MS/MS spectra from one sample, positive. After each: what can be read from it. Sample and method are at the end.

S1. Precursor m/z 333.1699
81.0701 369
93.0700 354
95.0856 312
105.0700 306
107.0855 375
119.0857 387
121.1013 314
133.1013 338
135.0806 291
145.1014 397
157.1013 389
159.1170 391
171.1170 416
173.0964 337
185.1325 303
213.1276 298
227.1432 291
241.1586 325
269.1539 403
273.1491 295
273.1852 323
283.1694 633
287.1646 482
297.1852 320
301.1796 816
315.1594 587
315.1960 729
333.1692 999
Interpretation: Mass differences fit H2O to 315.1594, CH2O2 to 287.1646, CH2O2 + H2O to 269.1539, C6H10O5 to 171.1170. The ion is C19H25O5+. Retention 8.1 min.

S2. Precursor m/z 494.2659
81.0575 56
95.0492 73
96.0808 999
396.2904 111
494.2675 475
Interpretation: By mass alone: 96.0808 C6H10N+, 95.0492 C6H7O+. Candidate ion formulas, none certain: C26H41NO6P+ 0.60; C28H36N3O5+ 0.19. The first would be C26H40NO6P as [M+H]+. Retention 7.8 min.

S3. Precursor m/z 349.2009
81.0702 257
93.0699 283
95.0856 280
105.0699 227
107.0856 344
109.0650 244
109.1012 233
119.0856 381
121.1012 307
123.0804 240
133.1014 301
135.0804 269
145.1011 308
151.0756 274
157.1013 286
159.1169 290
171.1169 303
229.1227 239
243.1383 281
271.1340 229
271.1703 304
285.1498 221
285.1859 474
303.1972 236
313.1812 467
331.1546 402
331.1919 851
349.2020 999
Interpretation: Mass differences fit CH2O2 + H2O to 285.1859. Fragments: 285.1859 C19H25O2+, 271.1703 C18H23O2+, 171.1169 C13H15+, 121.1012 C9H13+, 119.0856 C9H11+, 107.0856 C8H11+. Likely formula C20H28O5 ([M+H]+, ion C20H29O5+). Retention 8.0 min.

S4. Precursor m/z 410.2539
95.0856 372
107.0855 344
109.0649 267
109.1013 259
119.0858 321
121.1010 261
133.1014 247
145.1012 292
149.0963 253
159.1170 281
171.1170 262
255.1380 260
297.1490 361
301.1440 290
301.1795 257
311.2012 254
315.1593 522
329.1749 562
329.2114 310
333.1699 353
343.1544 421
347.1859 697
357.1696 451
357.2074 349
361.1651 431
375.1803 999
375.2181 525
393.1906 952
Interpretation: Mass differences fit H2O + NH3 to 375.2181. Likely formula C22H32O6 ([M+NH4]+, ion C22H36NO6+). Retention 8.2 min.

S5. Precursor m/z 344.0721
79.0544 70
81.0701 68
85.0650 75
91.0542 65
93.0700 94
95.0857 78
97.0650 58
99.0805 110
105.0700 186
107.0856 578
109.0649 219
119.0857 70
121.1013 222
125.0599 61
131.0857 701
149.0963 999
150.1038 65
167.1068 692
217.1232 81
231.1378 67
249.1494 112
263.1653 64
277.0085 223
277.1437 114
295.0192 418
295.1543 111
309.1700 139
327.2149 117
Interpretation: By mass alone: 131.0857 C10H11+, 121.1013 C9H13+, 107.0856 C8H11+. Candidate ion formulas, none certain: C15H19ClNO4S+ 0.09. Retention 8.2 min.

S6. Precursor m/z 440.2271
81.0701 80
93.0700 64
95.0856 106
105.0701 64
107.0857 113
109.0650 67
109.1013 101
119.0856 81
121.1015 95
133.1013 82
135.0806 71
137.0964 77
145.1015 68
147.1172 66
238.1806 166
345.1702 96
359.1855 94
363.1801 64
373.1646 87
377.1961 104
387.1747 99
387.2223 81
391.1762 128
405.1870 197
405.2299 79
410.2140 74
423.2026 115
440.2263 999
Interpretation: Assigned ions: 423.2026 C22H31O8+, 391.1762 C21H27O7+, 238.1806 C14H24NO2+. The ion is C22H34NO8+. Retention 8.0 min.

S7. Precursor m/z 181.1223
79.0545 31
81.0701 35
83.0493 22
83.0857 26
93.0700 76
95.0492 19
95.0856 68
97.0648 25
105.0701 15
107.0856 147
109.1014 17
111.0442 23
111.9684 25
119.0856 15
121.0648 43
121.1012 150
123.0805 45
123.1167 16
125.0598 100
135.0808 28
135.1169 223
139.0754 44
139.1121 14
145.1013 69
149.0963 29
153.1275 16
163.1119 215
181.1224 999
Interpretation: Mass differences fit H2O to 163.1119, CH2O2 to 135.1169, C4H8 to 125.0598, C2H4O2 to 121.1012. Fragment formulas: 163.1119 C11H15O+, 135.1169 C10H15+, 121.1012 C9H13+, 107.0856 C8H11+. Likely Dihydroactinidiolide, CC1(C)CCCC2(C)OC(=O)C=C12 (C11H16O2, [M+H]+). Likely class: Benzofurans. Retention 8.1 min.
Ranked candidates for C11H16O2 [M+H]+: Dihydroactinidiolide, CC1(C)CCCC2(C)OC(=O)C=C12 (0.82); none of these (0.18)

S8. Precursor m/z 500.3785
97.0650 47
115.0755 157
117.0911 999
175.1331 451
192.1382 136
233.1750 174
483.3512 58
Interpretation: Likely PPG (8), CC(O)COC(C)COC(C)COC(C)COC(C)COC(C)COC(C)COC(C)CO (C24H50O9, [M+NH4]+). Likely class: Organooxygen compounds. Retention 7.9 min.
Ranked candidates for C24H50O9 [M+NH4]+: PPG (8), CC(O)COC(C)COC(C)COC(C)COC(C)COC(C)COC(C)COC(C)CO (0.74); OCCCOCCCOCCCOCCCOCCCOCCCOCCCOCCCO (0.05); CC(O)COC(C)COC(C)COC(C)COCC(C)OCC(C)OCC(C)OCC(C)O (0.04); none of these (0.17)

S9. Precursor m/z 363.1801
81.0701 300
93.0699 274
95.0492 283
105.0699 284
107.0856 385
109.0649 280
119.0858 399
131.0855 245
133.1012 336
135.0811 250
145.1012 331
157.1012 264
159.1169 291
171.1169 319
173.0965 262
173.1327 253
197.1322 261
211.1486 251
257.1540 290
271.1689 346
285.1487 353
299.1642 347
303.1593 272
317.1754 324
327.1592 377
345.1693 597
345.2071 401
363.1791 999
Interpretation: Mass differences fit H2O to 345.1693, 2 H2O to 327.1592, CH2O2 to 317.1754, CH2O2 + H2O to 299.1642. Assigned ions: 345.1693 C20H25O5+, 327.1592 C20H23O4+, 119.0858 C9H11+, 107.0856 C8H11+. Likely formula C20H26O6 ([M+H]+, ion C20H27O6+). Retention 8.0 min.

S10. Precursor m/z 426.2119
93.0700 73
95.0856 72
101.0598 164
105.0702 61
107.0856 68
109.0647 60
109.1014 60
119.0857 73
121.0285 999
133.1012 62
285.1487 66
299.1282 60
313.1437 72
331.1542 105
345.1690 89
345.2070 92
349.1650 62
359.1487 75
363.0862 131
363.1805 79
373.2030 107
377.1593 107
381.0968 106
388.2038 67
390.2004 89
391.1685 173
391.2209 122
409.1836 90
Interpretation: Likely formula C21H28O8 ([M+NH4]+, ion C21H32NO8+). Retention 8.0 min.

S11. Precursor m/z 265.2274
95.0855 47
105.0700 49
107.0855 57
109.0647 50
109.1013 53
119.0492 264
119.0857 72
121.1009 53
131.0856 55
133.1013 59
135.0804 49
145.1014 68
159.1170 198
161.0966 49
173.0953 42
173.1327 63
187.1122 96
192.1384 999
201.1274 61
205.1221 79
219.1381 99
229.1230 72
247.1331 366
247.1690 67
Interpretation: Tentative composition C16H29N2O+. This spectrum alone may not be enough to confirm it. Retention 7.9 min.

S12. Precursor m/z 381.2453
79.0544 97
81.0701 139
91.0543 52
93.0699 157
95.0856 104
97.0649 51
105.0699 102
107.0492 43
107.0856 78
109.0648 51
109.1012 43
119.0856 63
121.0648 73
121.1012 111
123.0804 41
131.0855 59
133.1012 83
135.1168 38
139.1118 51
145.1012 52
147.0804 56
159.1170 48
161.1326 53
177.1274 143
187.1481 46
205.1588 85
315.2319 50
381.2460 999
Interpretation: Tentative composition C19H35NNaO5+. The selected precursor is its M+1 isotope peak. Retention 7.9 min.

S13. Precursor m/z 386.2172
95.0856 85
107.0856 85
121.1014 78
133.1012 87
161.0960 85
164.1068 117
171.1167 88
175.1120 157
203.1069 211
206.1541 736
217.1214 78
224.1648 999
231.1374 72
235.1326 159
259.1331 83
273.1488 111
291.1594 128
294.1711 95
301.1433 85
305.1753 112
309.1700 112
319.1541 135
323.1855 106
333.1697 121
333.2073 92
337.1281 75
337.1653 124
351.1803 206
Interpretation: Mass differences fit H2O + NH3 to 351.1803, C6H10O5 to 224.1648, C6H12O6 to 206.1541. Likely formula C19H31NO7 ([M+H]+, ion C19H32NO7+). Retention 8.0 min.

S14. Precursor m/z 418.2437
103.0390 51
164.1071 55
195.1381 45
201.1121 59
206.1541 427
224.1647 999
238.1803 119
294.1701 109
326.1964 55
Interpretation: Mass differences fit C6H12O6 to 238.1803. Main product ions: 238.1803 C14H24NO2+, 224.1647 C13H22NO2+, 206.1541 C13H20NO+, 201.1121 C10H17O4+. Tentative composition C20H36NO8+. Retention 8.0 min.

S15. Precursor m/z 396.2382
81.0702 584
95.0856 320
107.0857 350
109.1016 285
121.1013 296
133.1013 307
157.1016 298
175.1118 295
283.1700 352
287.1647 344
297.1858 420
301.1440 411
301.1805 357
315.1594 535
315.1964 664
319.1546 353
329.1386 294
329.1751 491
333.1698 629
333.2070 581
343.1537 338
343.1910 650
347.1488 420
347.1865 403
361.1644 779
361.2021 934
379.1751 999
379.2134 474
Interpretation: Mass differences fit H2O + NH3 to 361.2021. Likely formula C21H30O6 ([M+NH4]+, ion C21H34NO6+). Retention 8.2 min.

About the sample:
Source given for the study: environmental samples
MS platform: Q Exactive
Study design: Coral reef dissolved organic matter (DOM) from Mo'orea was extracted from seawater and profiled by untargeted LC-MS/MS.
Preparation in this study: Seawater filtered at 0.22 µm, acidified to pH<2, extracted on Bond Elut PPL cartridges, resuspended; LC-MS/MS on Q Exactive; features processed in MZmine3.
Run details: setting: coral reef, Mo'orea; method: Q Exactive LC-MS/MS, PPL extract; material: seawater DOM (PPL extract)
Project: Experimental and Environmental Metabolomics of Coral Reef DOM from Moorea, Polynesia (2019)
